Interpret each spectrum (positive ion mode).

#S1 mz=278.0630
**+ (up to 8%)** 250.0674 [C16H12NS+ (loss of CO)] / 236.1718 / 105.0339 [C7H5O+ (loss of C10H7NS)] / 98.0946
**++ (8 to 33%)** 218.0956 [C16H12N+ (loss of COS)] / 159.0256 [C10H7S+ (loss of C7H5NO)]
**+++ (over 33%)** 278.0624 [C17H12NOS+ precursor]
Result: Tentative composition C17H12NOS+. tR 4234 s.

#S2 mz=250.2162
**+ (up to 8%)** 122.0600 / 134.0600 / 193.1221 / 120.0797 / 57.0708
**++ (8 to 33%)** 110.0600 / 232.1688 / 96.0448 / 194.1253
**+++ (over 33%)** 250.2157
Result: Likely formula C16H27NO ([M+H]+, ion C16H28NO+). tR 4234 s.

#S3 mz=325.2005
**+ (up to 8%)** 153.0543 [C8H9O3+ (loss of C10H20O2)] / 209.1366 [C9H21O5+ (loss of C9H8)] / 115.0385 / 269.1362 / 263.7728 / 180.2055 / 288.7822
**++ (8 to 33%)** 57.0708 [C4H9+]
**+++ (over 33%)** 209.1165 [C12H17O3+ (loss of C6H12O2)] / 237.1113 [C13H17O4+ (loss of C5H12O)]
Result: Likely formula C18H28O5 ([M+H]+, ion C18H29O5+). tR 4235 s.

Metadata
Organism: Streptomyces coelicolor
Acquired on: Diones UltiMate 3000
Study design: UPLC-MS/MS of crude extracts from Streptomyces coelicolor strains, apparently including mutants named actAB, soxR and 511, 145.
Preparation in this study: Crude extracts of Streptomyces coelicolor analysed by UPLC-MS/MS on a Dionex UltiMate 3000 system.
Project: Streptomyces data August 2019
